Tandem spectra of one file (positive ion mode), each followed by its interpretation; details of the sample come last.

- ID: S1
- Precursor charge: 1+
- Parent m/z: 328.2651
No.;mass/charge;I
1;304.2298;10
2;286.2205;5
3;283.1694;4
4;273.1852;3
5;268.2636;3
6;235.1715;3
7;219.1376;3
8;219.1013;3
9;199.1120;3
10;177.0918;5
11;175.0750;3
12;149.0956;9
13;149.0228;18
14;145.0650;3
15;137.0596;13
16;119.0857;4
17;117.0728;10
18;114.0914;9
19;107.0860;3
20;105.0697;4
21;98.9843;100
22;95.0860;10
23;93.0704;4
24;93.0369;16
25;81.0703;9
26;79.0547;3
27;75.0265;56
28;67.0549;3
Low-mass fragments fit 114.0914 C6H12NO+, 95.0860 C7H11+, 81.0703 C6H9+. No confident formula. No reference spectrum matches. Elutes at 493 s.

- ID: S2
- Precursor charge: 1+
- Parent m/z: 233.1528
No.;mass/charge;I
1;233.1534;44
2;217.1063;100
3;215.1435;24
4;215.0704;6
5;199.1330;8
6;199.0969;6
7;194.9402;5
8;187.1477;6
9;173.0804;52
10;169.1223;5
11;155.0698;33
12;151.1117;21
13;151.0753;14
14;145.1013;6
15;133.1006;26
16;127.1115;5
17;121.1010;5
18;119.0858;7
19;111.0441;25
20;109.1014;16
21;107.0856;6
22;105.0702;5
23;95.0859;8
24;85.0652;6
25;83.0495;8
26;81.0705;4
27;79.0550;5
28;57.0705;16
Composition C15H21O2+; not identified further. Elutes at 500 s.

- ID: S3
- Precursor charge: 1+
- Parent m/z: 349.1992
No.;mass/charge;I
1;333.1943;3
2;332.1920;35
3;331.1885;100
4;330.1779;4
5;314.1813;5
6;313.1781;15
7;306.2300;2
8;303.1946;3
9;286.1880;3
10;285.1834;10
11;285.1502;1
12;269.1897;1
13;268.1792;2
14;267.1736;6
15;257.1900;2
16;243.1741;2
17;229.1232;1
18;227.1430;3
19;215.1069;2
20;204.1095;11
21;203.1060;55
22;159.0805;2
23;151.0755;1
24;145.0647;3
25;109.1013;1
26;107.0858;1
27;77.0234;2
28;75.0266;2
Tentative composition C20H29O5+. Confidence 0.56. Elutes at 519 s.
Annotated peaks: 203.1060 C13H15O2+; 267.1736 C19H23O+; 285.1834 C19H25O2+; 313.1781 C20H25O3+; 331.1885 C20H27O4+

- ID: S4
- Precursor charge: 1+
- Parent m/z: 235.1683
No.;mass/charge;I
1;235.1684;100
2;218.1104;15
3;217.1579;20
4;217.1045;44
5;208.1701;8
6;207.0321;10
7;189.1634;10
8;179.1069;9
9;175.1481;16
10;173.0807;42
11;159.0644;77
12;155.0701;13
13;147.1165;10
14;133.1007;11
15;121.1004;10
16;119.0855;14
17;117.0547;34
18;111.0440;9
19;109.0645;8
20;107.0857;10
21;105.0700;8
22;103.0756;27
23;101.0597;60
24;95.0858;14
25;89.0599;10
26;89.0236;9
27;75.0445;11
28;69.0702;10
Composition C15H23O2+; not identified further. Confidence 0.98. Elutes at 512 s.
Annotated peaks: 69.0702 C5H9+; 75.0445 C3H7O2+; 95.0858 C7H11+; 101.0597 C5H9O2+; 103.0756 C5H11O2+; 105.0700 C8H9+; 107.0857 C8H11+; 109.0645 C7H9O+; 111.0440 C6H7O2+; 119.0855 C9H11+; 121.1004 C9H13+; 133.1007 C10H13+; 147.1165 C11H15+; 175.1481 C13H19+; 179.1069 C11H15O2+; 189.1634 C14H21+; 217.1579 C15H21O+; 235.1684 C15H23O2+ (precursor)

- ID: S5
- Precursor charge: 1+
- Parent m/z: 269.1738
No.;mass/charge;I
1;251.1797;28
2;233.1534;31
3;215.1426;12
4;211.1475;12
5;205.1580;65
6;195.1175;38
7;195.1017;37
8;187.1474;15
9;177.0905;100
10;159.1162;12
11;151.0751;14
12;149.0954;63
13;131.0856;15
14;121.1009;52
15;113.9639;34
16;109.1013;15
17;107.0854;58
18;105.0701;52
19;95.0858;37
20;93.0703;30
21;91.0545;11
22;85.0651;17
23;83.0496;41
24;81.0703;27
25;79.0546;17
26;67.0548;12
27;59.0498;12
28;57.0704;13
Likely formula C15H24O4 ([M+H]+, ion C15H25O4+). Confidence 0.78. Elutes at 500 s.
Annotated peaks: 57.0704 C4H9+; 59.0498 C3H7O+; 67.0548 C5H7+; 79.0546 C6H7+; 81.0703 C6H9+; 83.0496 C5H7O+; 85.0651 C5H9O+; 91.0545 C7H7+; 93.0703 C7H9+; 95.0858 C7H11+; 105.0701 C8H9+; 107.0854 C8H11+; 109.1013 C8H13+; 121.1009 C9H13+; 131.0856 C10H11+; 149.0954 C10H13O+; 151.0751 C9H11O2+; 159.1162 C12H15+; 187.1474 C14H19+; 195.1017 C11H15O3+; 205.1580 C14H21O+; 215.1426 C15H19O+; 233.1534 C15H21O2+

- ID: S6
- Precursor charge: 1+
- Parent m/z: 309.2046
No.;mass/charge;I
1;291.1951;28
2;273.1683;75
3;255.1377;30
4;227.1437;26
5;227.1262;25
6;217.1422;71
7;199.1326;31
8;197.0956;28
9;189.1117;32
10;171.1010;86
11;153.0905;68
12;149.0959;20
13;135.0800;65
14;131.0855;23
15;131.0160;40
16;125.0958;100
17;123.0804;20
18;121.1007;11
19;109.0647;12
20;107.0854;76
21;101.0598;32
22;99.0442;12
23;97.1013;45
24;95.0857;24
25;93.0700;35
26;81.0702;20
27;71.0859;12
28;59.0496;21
Tentative composition C18H29O4+. Confidence 0.65. Elutes at 497 s.
Annotated peaks: 59.0496 C3H7O+; 71.0859 C5H11+; 81.0702 C6H9+; 93.0700 C7H9+; 95.0857 C7H11+; 97.1013 C7H13+; 99.0442 C5H7O2+; 101.0598 C5H9O2+; 107.0854 C8H11+; 109.0647 C7H9O+; 121.1007 C9H13+; 123.0804 C8H11O+; 125.0958 C8H13O+; 131.0855 C10H11+; 135.0800 C9H11O+; 149.0959 C10H13O+; 153.0905 C9H13O2+; 171.1010 C9H15O3+; 189.1117 C9H17O4+; 199.1326 C11H19O3+; 217.1422 C11H21O4+; 227.1437 C16H19O+; 291.1951 C18H27O3+

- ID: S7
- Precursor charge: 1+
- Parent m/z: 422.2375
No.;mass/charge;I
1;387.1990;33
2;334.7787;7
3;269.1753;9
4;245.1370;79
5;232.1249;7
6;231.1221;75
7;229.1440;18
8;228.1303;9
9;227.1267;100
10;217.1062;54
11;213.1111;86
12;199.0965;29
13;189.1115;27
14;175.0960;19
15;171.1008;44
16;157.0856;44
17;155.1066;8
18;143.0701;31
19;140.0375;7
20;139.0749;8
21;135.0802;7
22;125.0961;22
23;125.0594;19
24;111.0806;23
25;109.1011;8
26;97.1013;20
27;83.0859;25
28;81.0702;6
Tentative composition C19H36NO9+. Elutes at 492 s.
Annotated peaks: 81.0702 C6H9+; 83.0859 C6H11+; 97.1013 C7H13+; 109.1011 C8H13+; 111.0806 C7H11O+; 125.0594 C7H9O2+; 125.0961 C8H13O+; 135.0802 C9H11O+; 139.0749 C8H11O2+; 143.0701 C7H11O3+; 155.1066 C9H15O2+; 157.0856 C8H13O3+; 171.1008 C9H15O3+; 175.0960 C8H15O4+; 189.1115 C9H17O4+; 199.0965 C10H15O4+; 213.1111 C11H17O4+; 217.1062 C10H17O5+; 227.1267 C12H19O4+; 229.1440 C12H21O4+; 231.1221 C11H19O5+; 245.1370 C12H21O5+; 269.1753 C15H25O4+; 387.1990 C19H31O8+

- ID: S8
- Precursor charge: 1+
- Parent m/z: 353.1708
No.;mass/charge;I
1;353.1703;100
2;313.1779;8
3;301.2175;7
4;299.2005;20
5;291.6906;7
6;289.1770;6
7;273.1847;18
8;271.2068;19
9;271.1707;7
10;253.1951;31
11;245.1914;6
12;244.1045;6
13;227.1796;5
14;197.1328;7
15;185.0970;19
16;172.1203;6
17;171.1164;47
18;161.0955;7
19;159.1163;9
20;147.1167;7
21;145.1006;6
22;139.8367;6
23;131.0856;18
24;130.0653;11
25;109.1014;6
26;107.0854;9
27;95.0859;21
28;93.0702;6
Tentative composition C20H26NaO4+. This scan alone may not settle the call. Confidence 0.72. Elutes at 514 s.
Annotated peaks: 93.0702 C7H9+; 95.0859 C7H11+; 107.0854 C8H11+; 109.1014 C8H13+; 131.0856 C10H11+; 145.1006 C11H13+; 147.1167 C11H15+; 159.1163 C12H15+; 161.0955 C11H13O+; 171.1164 C13H15+; 197.1328 C15H17+; 227.1796 C17H23+; 273.1847 C18H25O2+; 353.1703 C20H26NaO4+ (precursor)

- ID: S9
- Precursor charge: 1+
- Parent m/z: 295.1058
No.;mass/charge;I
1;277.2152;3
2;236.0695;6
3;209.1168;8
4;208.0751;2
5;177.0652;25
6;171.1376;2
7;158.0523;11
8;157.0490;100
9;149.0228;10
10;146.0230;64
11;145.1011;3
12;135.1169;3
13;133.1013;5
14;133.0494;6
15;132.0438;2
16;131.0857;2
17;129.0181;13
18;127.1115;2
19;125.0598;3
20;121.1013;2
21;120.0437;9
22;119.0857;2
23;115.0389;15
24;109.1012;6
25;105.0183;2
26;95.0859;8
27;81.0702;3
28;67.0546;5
[M+H]+ of C17H14N2O3, probably cyclopenin, CN1C(=O)c2ccccc2N=C(O)C12OC2c1ccccc1. Much of the strong signal is not assigned to this ion. Elutes at 497 s.

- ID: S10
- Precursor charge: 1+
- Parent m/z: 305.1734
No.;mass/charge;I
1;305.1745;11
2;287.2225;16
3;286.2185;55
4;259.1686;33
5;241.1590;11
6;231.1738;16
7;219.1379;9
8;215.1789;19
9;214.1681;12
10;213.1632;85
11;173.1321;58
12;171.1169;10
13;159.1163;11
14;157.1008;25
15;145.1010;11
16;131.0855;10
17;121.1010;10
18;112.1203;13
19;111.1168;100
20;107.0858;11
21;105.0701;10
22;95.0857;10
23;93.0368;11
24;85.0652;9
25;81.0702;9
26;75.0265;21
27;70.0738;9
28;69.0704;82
Likely formula C18H24O4 ([M+H]+, ion C18H25O4+). Confidence 0.87. Elutes at 503 s.
Annotated peaks: 69.0704 C5H9+; 81.0702 C6H9+; 85.0652 C5H9O+; 95.0857 C7H11+; 105.0701 C8H9+; 107.0858 C8H11+; 111.1168 C8H15+; 121.1010 C9H13+; 131.0855 C10H11+; 145.1010 C11H13+; 157.1008 C12H13+; 159.1163 C12H15+; 171.1169 C13H15+; 173.1321 C13H17+; 213.1632 C16H21+; 215.1789 C16H23+; 219.1379 C14H19O2+; 231.1738 C16H23O+; 241.1590 C17H21O+; 259.1686 C17H23O2+; 305.1745 C18H25O4+ (precursor)

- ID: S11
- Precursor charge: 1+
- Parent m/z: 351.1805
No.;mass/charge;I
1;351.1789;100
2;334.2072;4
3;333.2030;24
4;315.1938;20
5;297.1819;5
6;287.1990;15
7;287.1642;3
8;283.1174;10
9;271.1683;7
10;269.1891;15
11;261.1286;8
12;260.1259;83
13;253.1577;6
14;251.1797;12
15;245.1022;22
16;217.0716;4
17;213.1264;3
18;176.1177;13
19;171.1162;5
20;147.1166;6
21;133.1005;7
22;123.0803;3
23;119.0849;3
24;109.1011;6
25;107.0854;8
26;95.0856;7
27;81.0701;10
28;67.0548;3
Low-mass fragments fit 171.1162 C13H15+, 147.1166 C11H15+, 133.1005 C10H13+, 109.1011 C8H13+, 107.0854 C8H11+, 95.0856 C7H11+, 81.0701 C6H9+. Tentative formulas, best first: C20H23N4O2+, score 0.49. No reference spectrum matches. Elutes at 493 s.

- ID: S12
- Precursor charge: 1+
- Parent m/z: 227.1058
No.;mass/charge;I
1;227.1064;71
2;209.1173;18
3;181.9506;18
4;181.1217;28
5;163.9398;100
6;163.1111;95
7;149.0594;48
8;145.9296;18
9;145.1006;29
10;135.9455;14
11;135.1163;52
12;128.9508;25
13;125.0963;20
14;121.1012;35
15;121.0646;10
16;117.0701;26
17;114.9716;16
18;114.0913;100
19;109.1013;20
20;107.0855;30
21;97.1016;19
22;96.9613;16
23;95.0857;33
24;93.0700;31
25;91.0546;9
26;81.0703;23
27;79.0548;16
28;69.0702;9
Composition C15H15O2+; not identified further. This scan alone may not settle the call. Elutes at 496 s.

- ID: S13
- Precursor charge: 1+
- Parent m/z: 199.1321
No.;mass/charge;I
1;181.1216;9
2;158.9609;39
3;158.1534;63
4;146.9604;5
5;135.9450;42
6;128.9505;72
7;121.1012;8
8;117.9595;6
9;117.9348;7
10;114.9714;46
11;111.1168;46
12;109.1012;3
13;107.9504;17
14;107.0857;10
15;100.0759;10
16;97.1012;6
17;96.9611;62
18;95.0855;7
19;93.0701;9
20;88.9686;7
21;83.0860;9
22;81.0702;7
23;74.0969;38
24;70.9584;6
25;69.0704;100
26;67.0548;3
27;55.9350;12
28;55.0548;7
Composition C11H19O3+; not identified further. Much of the strong signal is not assigned to this ion. Elutes at 519 s.

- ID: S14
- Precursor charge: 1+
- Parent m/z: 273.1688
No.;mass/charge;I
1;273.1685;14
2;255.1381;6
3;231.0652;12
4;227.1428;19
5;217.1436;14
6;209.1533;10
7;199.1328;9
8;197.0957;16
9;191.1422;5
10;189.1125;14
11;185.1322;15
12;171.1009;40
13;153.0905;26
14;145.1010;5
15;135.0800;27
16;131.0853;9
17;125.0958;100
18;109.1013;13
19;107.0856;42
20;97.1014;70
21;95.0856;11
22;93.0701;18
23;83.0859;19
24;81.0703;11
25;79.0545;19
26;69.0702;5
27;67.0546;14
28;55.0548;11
Tentative composition C14H25O5+. Confidence 0.63. Elutes at 494 s.
Annotated peaks: 55.0548 C4H7+; 67.0546 C5H7+; 69.0702 C5H9+; 79.0545 C6H7+; 81.0703 C6H9+; 83.0859 C6H11+; 93.0701 C7H9+; 95.0856 C7H11+; 97.1014 C7H13+; 107.0856 C8H11+; 109.1013 C8H13+; 125.0958 C8H13O+; 131.0853 C10H11+; 135.0800 C9H11O+; 145.1010 C11H13+; 153.0905 C9H13O2+; 171.1009 C9H15O3+; 189.1125 C9H17O4+; 191.1422 C13H19O+; 199.1328 C11H19O3+; 209.1533 C13H21O2+; 217.1436 C11H21O4+; 273.1685 C14H25O5+ (precursor)

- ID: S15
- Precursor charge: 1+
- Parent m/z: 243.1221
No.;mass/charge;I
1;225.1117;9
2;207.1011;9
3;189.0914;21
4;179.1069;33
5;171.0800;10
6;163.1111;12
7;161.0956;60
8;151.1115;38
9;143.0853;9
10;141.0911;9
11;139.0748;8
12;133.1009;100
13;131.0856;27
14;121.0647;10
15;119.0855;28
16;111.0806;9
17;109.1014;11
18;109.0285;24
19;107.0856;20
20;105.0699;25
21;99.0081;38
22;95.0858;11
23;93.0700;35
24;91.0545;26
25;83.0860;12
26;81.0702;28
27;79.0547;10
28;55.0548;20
Tentatively the lipid FA 12:3;O3 (C12H18O5, [M+H]+). Confidence 0.55. Elutes at 495 s.
Annotated peaks: 55.0548 C4H7+; 79.0547 C6H7+; 81.0702 C6H9+; 83.0860 C6H11+; 91.0545 C7H7+; 93.0700 C7H9+; 95.0858 C7H11+; 99.0081 C4H3O3+; 105.0699 C8H9+; 107.0856 C8H11+; 109.0285 C6H5O2+; 109.1014 C8H13+; 111.0806 C7H11O+; 119.0855 C9H11+; 121.0647 C8H9O+; 131.0856 C10H11+; 133.1009 C10H13+; 139.0748 C8H11O2+; 141.0911 C8H13O2+; 143.0853 C11H11+; 151.1115 C10H15O+; 161.0956 C11H13O+; 163.1111 C11H15O+; 171.0800 C12H11O+; 179.1069 C11H15O2+; 189.0914 C12H13O2+; 207.1011 C12H15O3+; 225.1117 C12H17O4+

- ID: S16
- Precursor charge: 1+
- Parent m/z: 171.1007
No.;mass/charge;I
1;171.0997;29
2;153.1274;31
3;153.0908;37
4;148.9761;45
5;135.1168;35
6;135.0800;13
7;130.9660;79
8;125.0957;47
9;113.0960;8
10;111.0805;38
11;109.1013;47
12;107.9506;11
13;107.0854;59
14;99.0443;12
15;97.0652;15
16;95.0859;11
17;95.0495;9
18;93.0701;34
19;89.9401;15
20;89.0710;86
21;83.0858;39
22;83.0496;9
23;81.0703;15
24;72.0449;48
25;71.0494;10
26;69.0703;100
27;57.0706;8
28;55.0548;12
Likely formula C9H14O3 ([M+H]+, ion C9H15O3+). This scan alone may not settle the call. Confidence 0.90. Elutes at 498 s.
Annotated peaks: 55.0548 C4H7+; 57.0706 C4H9+; 69.0703 C5H9+; 71.0494 C4H7O+; 81.0703 C6H9+; 83.0496 C5H7O+; 83.0858 C6H11+; 93.0701 C7H9+; 95.0495 C6H7O+; 95.0859 C7H11+; 97.0652 C6H9O+; 99.0443 C5H7O2+; 107.0854 C8H11+; 109.1013 C8H13+; 111.0805 C7H11O+; 113.0960 C7H13O+; 125.0957 C8H13O+; 135.0800 C9H11O+; 153.0908 C9H13O2+; 171.0997 C9H15O3+ (precursor)
Possible structures for C9H14O3 [M+H]+ (probability): 4-hydroxybut-2-enyl 2-methylbut-2-enoate, CC=C(C)C(=O)OCC=CCO, p=0.18; Myrotheciumone A, CC1C2CC(=O)OC2CC1(C)O, p=0.04; other, p=0.78

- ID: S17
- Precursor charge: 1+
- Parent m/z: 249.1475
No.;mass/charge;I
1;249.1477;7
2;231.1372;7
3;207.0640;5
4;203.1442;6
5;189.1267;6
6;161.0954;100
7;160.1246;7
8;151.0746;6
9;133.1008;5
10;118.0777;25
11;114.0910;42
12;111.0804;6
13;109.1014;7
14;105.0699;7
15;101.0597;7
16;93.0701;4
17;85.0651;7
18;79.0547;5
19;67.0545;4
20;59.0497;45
Likely formula C15H20O3 ([M+H]+, ion C15H21O3+). Confidence 0.71. Elutes at 515 s.
Annotated peaks: 59.0497 C3H7O+; 79.0547 C6H7+; 85.0651 C5H9O+; 93.0701 C7H9+; 101.0597 C5H9O2+; 105.0699 C8H9+; 109.1014 C8H13+; 111.0804 C7H11O+; 118.0777 C9H10+•; 133.1008 C10H13+; 151.0746 C9H11O2+; 161.0954 C11H13O+; 189.1267 C13H17O+; 231.1372 C15H19O2+; 249.1477 C15H21O3+ (precursor)

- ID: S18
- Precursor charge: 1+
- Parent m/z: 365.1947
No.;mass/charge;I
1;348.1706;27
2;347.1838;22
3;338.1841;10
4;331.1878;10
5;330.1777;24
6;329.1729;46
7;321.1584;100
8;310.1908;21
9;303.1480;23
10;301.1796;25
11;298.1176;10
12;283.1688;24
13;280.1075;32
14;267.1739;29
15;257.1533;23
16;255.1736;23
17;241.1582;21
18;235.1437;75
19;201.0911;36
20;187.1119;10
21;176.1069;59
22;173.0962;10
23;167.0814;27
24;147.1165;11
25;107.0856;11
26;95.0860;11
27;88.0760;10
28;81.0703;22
Likely formula C20H28O6 ([M+H]+, ion C20H29O6+). Elutes at 492 s.

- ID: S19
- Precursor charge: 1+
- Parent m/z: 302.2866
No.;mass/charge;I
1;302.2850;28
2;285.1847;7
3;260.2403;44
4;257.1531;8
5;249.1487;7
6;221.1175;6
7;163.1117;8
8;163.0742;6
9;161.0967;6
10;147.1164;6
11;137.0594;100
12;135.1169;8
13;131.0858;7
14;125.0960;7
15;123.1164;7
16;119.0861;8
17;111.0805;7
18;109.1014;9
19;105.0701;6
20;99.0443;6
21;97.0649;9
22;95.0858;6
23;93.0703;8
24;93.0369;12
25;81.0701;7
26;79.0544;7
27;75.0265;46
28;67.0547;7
Mass differences fit C3H6 to 260.2403. Low-mass fragments fit 119.0861 C9H11+, 99.0443 C5H7O2+, 97.0649 C6H9O+, 95.0858 C7H11+, 93.0703 C7H9+, 81.0701 C6H9+, 79.0544 C6H7+, 67.0547 C5H7+. No confident formula. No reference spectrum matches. Elutes at 488 s.

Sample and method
Organisms in the study include: Bacteria, Fungi
Mass spectrometer: Q Exactive Plus
Material: building material coupon swab
Setting: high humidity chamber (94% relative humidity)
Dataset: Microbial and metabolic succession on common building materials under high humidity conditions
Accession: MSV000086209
